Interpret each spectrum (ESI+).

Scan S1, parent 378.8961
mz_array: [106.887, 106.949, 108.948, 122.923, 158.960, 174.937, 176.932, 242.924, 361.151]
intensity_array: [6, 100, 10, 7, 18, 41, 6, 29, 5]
Reads as inorganic or metal-containing ion. Confidence 0.80. It comes off at 74 s.

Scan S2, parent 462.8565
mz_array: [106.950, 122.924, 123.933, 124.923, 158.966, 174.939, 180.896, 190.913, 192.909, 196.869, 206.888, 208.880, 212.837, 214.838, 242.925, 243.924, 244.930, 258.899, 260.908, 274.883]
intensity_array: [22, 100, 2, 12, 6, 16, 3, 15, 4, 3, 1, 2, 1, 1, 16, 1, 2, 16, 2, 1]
Reads as inorganic or metal-containing ion. Confidence 0.80. It comes off at 78 s.

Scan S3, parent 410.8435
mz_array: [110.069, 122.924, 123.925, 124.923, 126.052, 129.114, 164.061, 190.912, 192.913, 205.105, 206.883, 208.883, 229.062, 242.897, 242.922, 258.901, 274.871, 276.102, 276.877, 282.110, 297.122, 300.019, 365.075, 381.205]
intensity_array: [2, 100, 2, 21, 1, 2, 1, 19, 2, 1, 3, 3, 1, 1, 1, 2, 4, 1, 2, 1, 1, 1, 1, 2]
Reads as inorganic or metal-containing ion. Confidence 0.80. It comes off at 78 s.

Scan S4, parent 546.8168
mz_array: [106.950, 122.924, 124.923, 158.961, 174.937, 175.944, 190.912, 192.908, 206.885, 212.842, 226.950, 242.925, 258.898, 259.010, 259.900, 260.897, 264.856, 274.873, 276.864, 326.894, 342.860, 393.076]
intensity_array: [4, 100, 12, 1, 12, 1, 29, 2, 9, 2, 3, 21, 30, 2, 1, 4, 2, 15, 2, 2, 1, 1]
Reads as inorganic or metal-containing ion. Confidence 0.80. It comes off at 79 s.

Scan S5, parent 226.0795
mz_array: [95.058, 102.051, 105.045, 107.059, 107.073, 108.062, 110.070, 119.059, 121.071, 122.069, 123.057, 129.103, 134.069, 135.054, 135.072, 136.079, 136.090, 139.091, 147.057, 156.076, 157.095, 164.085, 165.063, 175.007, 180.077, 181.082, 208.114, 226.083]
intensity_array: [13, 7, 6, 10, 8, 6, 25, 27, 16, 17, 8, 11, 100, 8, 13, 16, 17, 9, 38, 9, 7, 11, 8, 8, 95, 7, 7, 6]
Ion formula C9H12N3O4+; adduct and structure open. This scan alone may not settle the call. It comes off at 90 s.

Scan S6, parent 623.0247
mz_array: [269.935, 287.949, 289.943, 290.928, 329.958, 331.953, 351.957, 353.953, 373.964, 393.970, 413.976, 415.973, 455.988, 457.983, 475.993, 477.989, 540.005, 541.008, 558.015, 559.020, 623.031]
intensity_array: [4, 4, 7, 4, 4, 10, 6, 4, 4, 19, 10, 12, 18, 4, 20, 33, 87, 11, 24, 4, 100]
Reads as inorganic or metal-containing ion. Confidence 0.80. It comes off at 93 s.

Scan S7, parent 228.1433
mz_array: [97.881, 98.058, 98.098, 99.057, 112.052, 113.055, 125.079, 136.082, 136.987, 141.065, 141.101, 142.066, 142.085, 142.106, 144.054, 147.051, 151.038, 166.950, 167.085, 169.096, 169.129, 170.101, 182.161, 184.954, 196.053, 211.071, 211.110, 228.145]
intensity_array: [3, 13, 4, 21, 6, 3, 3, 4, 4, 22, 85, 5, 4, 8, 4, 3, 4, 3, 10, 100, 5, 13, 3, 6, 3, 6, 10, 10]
Ion C9H18N5O2+, likely [M+H]+ of C9H17N5O2; structure open. Class: Carboxylic acids and derivatives. This scan alone may not settle the call. Confidence 0.89. It comes off at 119 s.
Candidates for C9H17N5O2 [M+H]+, with the chance of each: CC1NC(=O)C(CCCNC(=N)N)NC1=O (in silico), p=0.12 | not listed, p=0.88
Assigned peaks: m/z 99.057 C4H7N2O+ | m/z 142.085 C7H12NO2+ (loss of C2H6N4) | m/z 169.096 C8H13N2O2+ (loss of CH5N3) | m/z 228.145 C9H18N5O2+ (precursor)

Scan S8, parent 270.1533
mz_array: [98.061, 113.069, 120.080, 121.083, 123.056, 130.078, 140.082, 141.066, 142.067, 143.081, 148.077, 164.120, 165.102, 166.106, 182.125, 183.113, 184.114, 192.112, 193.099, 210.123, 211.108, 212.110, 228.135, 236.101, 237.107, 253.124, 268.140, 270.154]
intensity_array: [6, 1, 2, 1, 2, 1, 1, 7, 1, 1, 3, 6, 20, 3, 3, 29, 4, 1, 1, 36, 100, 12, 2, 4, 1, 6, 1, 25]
Ion C11H20N5O3+, likely [M+H]+ of C11H19N5O3; structure open. Confidence 0.71. It comes off at 127 s.
Assigned peaks: m/z 98.061 C5H8NO+ | m/z 141.066 C6H9N2O2+ | m/z 164.120 C9H14N3+ | m/z 165.102 C9H13N2O+ | m/z 183.113 C9H15N2O2+ (loss of C2H5N3O) | m/z 210.123 C10H16N3O2+ (loss of CH4N2O) | m/z 211.108 C10H15N2O3+ (loss of CH5N3) | m/z 270.154 C11H20N5O3+ (precursor)

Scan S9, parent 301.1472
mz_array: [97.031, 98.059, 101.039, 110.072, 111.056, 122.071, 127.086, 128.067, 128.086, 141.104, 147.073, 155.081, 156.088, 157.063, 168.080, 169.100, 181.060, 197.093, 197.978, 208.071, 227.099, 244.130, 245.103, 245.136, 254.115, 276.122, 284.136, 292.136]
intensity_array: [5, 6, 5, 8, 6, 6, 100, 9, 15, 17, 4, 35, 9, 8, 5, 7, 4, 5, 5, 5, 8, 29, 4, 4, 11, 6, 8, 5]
Ion formula probably C12H21N4O5+. This scan alone may not settle the call. Confidence 0.68. It comes off at 136 s.
Assigned peaks: m/z 98.059 C5H8NO+ | m/z 101.039 C8H5+ | m/z 110.072 C5H8N3+ | m/z 111.056 C5H7N2O+ | m/z 122.071 C6H8N3+ | m/z 127.086 C6H11N2O+ | m/z 141.104 C7H13N2O+ | m/z 155.081 C7H11N2O2+ | m/z 181.060 C8H9N2O3+ | m/z 197.093 C9H13N2O3+ | m/z 208.071 C9H10N3O3+ (loss of C3H11NO2) | m/z 244.130 C10H18N3O4+ (loss of C2H3NO) | m/z 254.115 C11H16N3O4+ (loss of CH5NO)

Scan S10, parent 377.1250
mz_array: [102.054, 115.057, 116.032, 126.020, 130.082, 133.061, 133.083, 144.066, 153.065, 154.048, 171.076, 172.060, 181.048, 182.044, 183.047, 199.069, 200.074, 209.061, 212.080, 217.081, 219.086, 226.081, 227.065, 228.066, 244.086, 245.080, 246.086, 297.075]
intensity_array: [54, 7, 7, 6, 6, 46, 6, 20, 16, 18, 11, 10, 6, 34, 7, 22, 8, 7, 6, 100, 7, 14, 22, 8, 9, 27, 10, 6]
Precursor loses C5H8O4 to 245.080. Low-mass fragments fit 102.054 C4H8NO2+. It comes off at 149 s.

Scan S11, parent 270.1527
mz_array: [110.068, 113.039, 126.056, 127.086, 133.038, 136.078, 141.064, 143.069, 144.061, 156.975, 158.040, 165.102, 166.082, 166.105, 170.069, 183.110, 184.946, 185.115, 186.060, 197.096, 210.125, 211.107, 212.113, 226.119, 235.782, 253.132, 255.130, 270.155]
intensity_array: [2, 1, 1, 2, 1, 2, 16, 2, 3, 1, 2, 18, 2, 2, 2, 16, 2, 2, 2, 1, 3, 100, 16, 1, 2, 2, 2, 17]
Ion formula probably C11H20N5O3+. Confidence 0.77. It comes off at 166 s.
Assigned peaks: m/z 165.102 C9H13N2O+ | m/z 211.107 C10H15N2O3+ (loss of CH5N3) | m/z 270.155 C11H20N5O3+ (precursor)

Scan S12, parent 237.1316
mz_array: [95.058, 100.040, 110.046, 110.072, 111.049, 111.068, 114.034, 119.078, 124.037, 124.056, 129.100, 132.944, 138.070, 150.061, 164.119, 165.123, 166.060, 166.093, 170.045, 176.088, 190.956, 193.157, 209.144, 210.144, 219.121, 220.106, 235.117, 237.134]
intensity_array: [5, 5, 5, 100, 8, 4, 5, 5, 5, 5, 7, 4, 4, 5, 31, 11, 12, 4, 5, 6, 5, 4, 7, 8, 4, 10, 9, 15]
Candidate ion formulas, none certain: C9H18N4NaO2+ 0.20; C14H21OS+ 0.09. Low-mass fragments fit 100.040 C4H6NO2+. It comes off at 184 s.

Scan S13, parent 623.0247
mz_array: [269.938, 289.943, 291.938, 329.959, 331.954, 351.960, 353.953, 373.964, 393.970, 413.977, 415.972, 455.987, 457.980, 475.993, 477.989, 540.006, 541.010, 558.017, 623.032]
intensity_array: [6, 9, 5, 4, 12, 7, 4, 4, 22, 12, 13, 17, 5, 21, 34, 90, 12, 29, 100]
Reads as inorganic or metal-containing ion. Confidence 0.80. It comes off at 185 s.

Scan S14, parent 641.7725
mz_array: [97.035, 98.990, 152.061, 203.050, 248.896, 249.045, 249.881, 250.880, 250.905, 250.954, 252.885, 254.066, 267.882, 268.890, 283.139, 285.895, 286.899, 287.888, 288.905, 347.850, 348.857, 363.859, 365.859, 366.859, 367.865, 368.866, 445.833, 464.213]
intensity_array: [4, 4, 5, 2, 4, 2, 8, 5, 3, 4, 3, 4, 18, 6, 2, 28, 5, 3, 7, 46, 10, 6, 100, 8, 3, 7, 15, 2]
Reads as inorganic or metal-containing ion. Confidence 0.80. It comes off at 255 s.

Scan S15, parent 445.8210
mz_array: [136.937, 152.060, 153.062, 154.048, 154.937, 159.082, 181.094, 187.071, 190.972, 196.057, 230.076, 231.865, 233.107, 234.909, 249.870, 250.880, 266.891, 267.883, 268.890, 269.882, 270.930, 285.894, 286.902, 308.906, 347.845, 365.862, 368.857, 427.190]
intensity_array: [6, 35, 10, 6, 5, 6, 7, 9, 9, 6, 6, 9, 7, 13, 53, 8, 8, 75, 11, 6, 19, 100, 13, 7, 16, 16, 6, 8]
Precursor loses SO3 to 365.862, H3PO4 to 347.845. It comes off at 256 s.

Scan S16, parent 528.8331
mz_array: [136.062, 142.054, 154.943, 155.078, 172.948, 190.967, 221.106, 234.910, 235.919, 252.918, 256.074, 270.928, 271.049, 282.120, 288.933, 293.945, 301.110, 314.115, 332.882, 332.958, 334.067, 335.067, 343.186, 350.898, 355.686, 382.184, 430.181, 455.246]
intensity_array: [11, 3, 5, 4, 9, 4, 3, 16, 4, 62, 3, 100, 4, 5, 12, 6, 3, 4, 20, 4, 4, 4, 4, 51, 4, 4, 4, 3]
Reads as inorganic or metal-containing ion. Confidence 0.80. It comes off at 281 s.

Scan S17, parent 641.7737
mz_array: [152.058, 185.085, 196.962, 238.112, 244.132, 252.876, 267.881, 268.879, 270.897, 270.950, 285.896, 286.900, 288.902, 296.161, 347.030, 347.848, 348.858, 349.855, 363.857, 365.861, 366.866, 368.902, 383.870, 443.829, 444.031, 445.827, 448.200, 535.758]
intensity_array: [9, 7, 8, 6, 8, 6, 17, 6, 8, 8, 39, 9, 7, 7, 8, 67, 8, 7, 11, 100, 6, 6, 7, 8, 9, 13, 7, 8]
Reads as inorganic or metal-containing ion. Confidence 0.80. It comes off at 293 s.

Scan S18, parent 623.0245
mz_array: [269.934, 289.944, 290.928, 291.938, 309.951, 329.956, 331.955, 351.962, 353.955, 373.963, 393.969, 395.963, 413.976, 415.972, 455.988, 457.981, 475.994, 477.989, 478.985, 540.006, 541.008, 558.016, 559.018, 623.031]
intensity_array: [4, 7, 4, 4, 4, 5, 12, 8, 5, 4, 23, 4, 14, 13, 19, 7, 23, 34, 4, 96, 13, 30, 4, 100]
Reads as inorganic or metal-containing ion. Confidence 0.80. It comes off at 312 s.

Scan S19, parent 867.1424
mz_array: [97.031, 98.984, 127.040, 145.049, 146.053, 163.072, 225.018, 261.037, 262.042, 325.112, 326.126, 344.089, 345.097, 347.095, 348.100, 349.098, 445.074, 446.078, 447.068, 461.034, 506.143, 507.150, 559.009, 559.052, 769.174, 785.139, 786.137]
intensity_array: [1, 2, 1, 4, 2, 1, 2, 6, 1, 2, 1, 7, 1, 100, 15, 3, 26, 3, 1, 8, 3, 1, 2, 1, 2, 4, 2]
Ion formula probably C24H46NaO28P2+. Confidence 0.58. It comes off at 346 s.
Candidates for C12H23O14P [2M+Na]+, with the chance of each: maltose 1-phosphate, O=P(O)(O)OC1OC(CO)C(OC2OC(CO)C(O)C(O)C2O)C(O)C1O, p=0.14 | O=P(O)(O)OC1OC(CO)C(O)C(O)C1OC1OC(CO)C(O)C(O)C1O, p=0.08 | O=P(O)(O)OC1OC(COC2OC(CO)C(O)C(O)C2O)C(O)C(O)C1O, p=0.04 | not listed, p=0.74

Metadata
Study organism: Colostethus panamansis
Acquired on: maXis
Sample metadata: setting: ventral skin; extract: ethyl acetate; medium: R2A broth
Dataset: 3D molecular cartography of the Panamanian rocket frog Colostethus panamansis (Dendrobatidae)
